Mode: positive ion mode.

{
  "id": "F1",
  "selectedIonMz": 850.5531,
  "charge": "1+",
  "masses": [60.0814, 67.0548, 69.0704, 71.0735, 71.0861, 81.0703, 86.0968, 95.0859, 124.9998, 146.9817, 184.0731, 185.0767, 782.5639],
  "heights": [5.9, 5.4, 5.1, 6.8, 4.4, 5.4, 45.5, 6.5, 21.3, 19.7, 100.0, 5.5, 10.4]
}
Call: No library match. No confident formula. Low-mass fragments fit 95.0859 C7H11+, 86.0968 C5H12N+, 81.0703 C6H9+, 69.0704 C5H9+, 67.0548 C5H7+, 60.0814 C3H10N+. RT 4.3 min.

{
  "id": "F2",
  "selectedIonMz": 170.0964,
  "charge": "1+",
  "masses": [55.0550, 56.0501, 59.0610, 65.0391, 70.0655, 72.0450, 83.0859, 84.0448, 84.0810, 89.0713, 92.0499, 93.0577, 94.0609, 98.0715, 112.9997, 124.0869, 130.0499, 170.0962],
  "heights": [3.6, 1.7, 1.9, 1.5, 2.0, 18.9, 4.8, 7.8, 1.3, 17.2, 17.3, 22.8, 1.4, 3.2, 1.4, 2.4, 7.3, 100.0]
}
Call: Composition C12H12N+; not identified further. RT 4.3 min.

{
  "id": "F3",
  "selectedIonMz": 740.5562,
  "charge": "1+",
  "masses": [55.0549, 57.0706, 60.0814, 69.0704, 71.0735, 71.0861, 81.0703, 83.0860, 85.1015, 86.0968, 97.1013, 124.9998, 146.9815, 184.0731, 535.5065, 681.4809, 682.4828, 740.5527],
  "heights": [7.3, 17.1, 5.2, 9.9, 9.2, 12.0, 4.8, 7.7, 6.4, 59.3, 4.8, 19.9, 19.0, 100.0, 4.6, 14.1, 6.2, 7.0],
  "assignment": ["C4H7+", "C4H9+", "C3H10N+", "C5H9+", "", "C5H11+", "C6H9+", "C6H11+", "C6H13+", "C5H12N+", "C7H13+", "", "C2H5NaO4P+", "", "C33H68NaO3+", "", "", "C40H80NNaO7P+ precursor"]
}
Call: Ion formula probably C40H80NNaO7P+. Confidence 0.71. RT 4.2 min.

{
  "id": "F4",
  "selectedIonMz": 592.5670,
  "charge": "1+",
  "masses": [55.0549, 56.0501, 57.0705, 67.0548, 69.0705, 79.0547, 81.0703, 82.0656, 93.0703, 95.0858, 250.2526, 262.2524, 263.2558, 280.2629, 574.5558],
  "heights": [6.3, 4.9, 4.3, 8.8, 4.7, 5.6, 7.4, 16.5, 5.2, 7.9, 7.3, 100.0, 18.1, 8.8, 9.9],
  "assignment": ["C4H7+", "C3H6N+", "C4H9+", "C5H7+", "C5H9+", "C6H7+", "C6H9+", "C5H8N+", "C7H9+", "C7H11+", "C17H32N+", "C18H32N+", "", "C18H34NO+", "C38H72NO2+ (loss of H2O)"]
}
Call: A weak lead: Cer 38:2;O2, C38H73NO3, [M+H]+. Confidence 0.61. RT 4.4 min.

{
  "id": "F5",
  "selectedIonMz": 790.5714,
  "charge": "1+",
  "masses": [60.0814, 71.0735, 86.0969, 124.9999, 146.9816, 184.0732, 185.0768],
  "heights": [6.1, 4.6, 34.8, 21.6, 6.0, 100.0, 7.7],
  "assignment": ["C3H10N+", "", "C5H12N+", "", "C2H5NaO4P+", "", ""]
}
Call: Ion formula probably C44H82NNaO7P+. Class: Glycerophospholipids. This ion alone may not settle the call. Confidence 0.86. RT 4.3 min.

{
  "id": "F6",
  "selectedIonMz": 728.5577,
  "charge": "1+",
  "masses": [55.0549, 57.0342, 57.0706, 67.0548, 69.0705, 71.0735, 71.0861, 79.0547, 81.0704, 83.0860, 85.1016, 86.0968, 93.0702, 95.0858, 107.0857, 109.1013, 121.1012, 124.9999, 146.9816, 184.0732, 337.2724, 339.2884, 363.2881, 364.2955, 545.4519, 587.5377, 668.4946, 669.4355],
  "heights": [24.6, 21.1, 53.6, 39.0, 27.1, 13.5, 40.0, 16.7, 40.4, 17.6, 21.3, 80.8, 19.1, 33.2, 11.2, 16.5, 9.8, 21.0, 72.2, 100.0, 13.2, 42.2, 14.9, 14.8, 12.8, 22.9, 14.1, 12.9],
  "assignment": ["C4H7+", "C3H5O+", "C4H9+", "C5H7+", "C5H9+", "", "C5H11+", "C6H7+", "C6H9+", "C6H11+", "C6H13+", "C5H12N+", "C7H9+", "C7H11+", "C8H11+", "C8H13+", "C9H13+", "C2H6O4P+", "", "C5H15NO4P+", "", "", "", "", "", "", "", ""]
}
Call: Ion formula probably C41H79NO7P+. A better scan would help confirm this. Confidence 0.84. RT 4.2 min.

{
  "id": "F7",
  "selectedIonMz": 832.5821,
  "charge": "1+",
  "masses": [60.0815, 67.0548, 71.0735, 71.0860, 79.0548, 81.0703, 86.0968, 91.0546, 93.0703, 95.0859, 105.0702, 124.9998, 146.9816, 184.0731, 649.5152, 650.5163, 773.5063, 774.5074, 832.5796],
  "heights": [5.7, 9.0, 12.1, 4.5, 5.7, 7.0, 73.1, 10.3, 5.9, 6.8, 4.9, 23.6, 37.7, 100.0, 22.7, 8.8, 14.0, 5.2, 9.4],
  "assignment": ["C3H10N+", "C5H7+", "", "C5H11+", "C6H7+", "C6H9+", "C5H12N+", "C7H7+", "C7H9+", "C7H11+", "C8H9+", "", "C2H5NaO4P+", "", "", "", "", "", "C46H84NNaO8P+ precursor"]
}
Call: Ion formula probably C46H84NNaO8P+. Confidence 0.57. RT 4.2 min.

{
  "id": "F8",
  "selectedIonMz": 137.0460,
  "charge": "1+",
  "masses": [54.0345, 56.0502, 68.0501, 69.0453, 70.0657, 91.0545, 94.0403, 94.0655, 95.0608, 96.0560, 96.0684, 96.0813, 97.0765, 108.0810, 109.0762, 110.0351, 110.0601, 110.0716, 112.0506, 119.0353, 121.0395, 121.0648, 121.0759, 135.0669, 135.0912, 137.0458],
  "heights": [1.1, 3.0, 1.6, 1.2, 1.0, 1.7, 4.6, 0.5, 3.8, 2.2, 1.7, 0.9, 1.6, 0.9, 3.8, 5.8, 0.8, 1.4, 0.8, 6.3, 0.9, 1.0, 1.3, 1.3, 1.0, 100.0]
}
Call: Likely formula C5H4N4O ([M+H]+, ion C5H5N4O+). RT 4.4 min.

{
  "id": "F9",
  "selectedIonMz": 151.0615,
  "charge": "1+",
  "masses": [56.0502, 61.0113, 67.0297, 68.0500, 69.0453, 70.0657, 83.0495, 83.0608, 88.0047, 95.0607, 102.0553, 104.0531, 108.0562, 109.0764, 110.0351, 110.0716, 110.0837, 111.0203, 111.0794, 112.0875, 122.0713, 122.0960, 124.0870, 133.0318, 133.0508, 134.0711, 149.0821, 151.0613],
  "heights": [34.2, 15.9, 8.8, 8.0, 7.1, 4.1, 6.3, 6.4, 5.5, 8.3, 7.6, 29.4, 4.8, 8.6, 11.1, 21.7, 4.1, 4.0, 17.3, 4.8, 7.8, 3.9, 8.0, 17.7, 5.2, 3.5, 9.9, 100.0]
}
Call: Ion formula probably C6H7N4O+. RT 4.2 min.

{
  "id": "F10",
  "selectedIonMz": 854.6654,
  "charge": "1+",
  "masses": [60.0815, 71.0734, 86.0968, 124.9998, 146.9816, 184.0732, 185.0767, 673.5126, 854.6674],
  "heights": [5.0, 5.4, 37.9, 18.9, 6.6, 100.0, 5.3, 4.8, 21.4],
  "assignment": ["C3H10N+", "", "C5H12N+", "C2H6O4P+", "", "C5H15NO4P+", "", "", "C49H93NO8P+ precursor"]
}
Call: Ion formula probably C49H93NO8P+. RT 4.2 min.

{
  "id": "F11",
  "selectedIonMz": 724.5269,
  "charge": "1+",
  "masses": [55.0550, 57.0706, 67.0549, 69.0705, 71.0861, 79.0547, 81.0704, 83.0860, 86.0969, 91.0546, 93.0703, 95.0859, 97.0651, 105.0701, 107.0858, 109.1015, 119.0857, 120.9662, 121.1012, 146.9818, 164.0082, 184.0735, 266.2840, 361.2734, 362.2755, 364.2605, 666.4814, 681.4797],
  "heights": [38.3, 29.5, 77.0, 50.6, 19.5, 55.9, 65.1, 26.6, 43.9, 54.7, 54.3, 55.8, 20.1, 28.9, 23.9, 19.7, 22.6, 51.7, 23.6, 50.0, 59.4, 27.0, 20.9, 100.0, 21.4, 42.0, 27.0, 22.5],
  "assignment": ["C4H7+", "C4H9+", "C5H7+", "C5H9+", "C5H11+", "C6H7+", "C6H9+", "C6H11+", "C5H12N+", "C7H7+", "C7H9+", "C7H11+", "C6H9O+", "C8H9+", "C8H11+", "C8H13+", "C9H11+", "", "C9H13+", "", "", "C5H15NO4P+", "C18H36N+", "C23H37O3+", "", "C18H39NO4P+", "", ""]
}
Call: Composition C41H75NO7P+; not identified further. A better scan would help confirm this. Confidence 0.94. RT 4.4 min.

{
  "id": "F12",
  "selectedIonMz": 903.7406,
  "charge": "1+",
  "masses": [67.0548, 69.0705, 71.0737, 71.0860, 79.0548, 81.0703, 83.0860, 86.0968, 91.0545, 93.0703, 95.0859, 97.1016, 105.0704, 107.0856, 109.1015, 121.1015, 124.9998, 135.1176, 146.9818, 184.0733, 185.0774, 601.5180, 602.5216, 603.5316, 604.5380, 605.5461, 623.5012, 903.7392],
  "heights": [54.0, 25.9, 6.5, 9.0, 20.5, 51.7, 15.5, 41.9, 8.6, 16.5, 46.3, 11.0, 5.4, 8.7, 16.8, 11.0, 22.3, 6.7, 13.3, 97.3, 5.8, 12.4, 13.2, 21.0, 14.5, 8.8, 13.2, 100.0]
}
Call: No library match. No confident formula. Low-mass fragments fit 135.1176 C10H15+, 121.1015 C9H13+, 109.1015 C8H13+, 107.0856 C8H11+, 105.0704 C8H9+, 97.1016 C7H13+, 95.0859 C7H11+, 93.0703 C7H9+, 91.0545 C7H7+, 86.0968 C5H12N+, 83.0860 C6H11+, 81.0703 C6H9+, 79.0548 C6H7+, 71.0860 C5H11+, 69.0705 C5H9+, 67.0548 C5H7+. RT 4.3 min.

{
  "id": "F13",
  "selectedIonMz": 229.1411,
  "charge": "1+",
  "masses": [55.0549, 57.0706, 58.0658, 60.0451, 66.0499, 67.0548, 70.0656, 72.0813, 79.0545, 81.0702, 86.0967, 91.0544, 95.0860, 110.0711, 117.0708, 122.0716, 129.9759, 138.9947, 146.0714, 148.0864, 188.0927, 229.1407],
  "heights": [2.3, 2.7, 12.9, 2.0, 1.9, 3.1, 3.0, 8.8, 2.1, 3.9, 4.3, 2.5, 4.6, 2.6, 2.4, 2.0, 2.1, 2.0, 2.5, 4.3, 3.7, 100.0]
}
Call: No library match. Formula candidates: C8H17N6O2+ (77% of fragment height). Low-mass fragments fit 122.0716 C6H8N3+, 110.0711 C5H8N3+, 86.0967 C5H12N+, 72.0813 C4H10N+, 70.0656 C4H8N+, 58.0658 C3H8N+, 57.0706 C4H9+. RT 4.3 min.

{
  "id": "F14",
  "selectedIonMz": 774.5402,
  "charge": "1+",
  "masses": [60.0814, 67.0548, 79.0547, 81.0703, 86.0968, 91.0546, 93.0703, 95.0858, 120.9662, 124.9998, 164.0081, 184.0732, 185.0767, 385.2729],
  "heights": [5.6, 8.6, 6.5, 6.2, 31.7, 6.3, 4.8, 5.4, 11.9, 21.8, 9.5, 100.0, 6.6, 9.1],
  "assignment": ["C3H10N+", "C5H7+", "C6H7+", "C6H9+", "C5H12N+", "C7H7+", "C7H9+", "C7H11+", "", "C2H6O4P+", "", "C5H15NO4P+", "", ""]
}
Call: Ion formula probably C45H77NO7P+. A better scan would help confirm this. Confidence 0.76. RT 4.2 min.

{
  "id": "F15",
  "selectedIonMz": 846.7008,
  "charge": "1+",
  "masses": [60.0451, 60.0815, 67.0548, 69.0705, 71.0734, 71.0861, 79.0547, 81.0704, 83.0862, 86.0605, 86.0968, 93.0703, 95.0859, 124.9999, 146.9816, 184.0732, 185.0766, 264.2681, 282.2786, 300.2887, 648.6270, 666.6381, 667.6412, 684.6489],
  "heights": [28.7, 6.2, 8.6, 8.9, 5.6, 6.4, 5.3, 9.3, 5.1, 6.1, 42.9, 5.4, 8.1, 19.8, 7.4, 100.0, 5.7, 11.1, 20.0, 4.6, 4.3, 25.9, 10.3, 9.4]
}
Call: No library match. No confident formula. Neutral losses: C6H12O6 to 666.6381. Low-mass fragments fit 95.0859 C7H11+, 93.0703 C7H9+, 86.0968 C5H12N+, 86.0605 C4H8NO+, 83.0862 C6H11+, 81.0704 C6H9+, 79.0547 C6H7+, 71.0861 C5H11+, 69.0705 C5H9+, 67.0548 C5H7+, 60.0815 C3H10N+, 60.0451 C2H6NO+. RT 4.4 min.

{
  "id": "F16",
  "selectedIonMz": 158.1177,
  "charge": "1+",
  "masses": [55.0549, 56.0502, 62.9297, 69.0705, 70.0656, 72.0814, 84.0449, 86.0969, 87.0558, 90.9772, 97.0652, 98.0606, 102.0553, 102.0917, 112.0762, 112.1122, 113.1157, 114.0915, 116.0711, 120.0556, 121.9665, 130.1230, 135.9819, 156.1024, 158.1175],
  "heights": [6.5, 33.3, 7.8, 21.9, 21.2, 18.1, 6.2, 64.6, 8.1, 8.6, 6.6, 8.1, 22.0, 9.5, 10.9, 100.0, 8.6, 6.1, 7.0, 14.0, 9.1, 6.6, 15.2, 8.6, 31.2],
  "assignment": ["C4H7+", "C3H6N+", "", "C5H9+ (loss of C3H7NO2)", "C4H8N+ (loss of C4H8O2)", "C4H10N+ (loss of C4H6O2)", "C4H6NO+ (loss of C4H10O)", "C5H12N+ (loss of C3H4O2)", "", "", "C6H9O+ (loss of C2H7NO)", "C5H8NO+ (loss of C3H8O)", "C4H8NO2+ (loss of C4H8)", "C5H12NO+ (loss of C3H4O)", "C6H10NO+ (loss of C2H6O)", "C7H14N+ (loss of CH2O2)", "", "C6H12NO+ (loss of C2H4O)", "C5H10NO2+ (loss of C3H6)", "", "", "C7H16NO+ (loss of CO)", "", "", "C8H16NO2+ precursor"]
}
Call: Likely formula C8H15NO2 ([M+H]+, ion C8H16NO2+). Confidence 0.85. RT 4.3 min.
Possible structures for C8H15NO2 [M+H]+ (probability): 2-(ethenylamino)-4-methylpentanoic acid, C=CNC(CC(C)C)C(=O)O: 12%; 2-methyl-4-(2-methylpropyl)-1,3-oxazolidin-5-one, CC(C)CC1NC(C)OC1=O: 4%; something else: 84%

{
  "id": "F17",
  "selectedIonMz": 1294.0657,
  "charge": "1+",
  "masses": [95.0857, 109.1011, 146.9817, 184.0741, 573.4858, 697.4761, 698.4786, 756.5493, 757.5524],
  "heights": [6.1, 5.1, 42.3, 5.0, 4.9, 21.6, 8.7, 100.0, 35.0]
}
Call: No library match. No confident formula. Low-mass fragments fit 109.1011 C8H13+, 95.0857 C7H11+. RT 4.3 min.

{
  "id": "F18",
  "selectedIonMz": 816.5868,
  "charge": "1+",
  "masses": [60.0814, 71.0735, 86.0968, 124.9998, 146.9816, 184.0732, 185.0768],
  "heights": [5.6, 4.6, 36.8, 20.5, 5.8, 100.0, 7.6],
  "assignment": ["C3H10N+", "", "C5H12N+", "", "C2H5NaO4P+", "", ""]
}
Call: Ion formula probably C46H84NNaO7P+. Confidence 0.57. RT 4.3 min.

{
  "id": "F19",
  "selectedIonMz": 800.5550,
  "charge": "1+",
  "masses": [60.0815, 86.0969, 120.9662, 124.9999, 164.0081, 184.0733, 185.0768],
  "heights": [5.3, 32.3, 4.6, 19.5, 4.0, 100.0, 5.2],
  "assignment": ["C3H10N+", "C5H12N+", "", "", "C2H8NNaO4P+", "", ""]
}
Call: Ion formula probably C45H80NNaO7P+. This ion alone may not settle the call. Confidence 0.86. RT 4.3 min.

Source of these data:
Source: Mus musculus
Mass spectrometer: Q Exactive Plus
Preparation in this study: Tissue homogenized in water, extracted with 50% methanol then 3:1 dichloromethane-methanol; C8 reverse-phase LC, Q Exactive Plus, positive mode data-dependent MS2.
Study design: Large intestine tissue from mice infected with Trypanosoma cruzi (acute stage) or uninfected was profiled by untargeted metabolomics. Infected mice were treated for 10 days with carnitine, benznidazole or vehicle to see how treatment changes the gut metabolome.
Health: uninfected
Intestine segment position: C
Material: large intestine tissue
Time: 10 days of treatment
Treatment: none (uninfected)
Project: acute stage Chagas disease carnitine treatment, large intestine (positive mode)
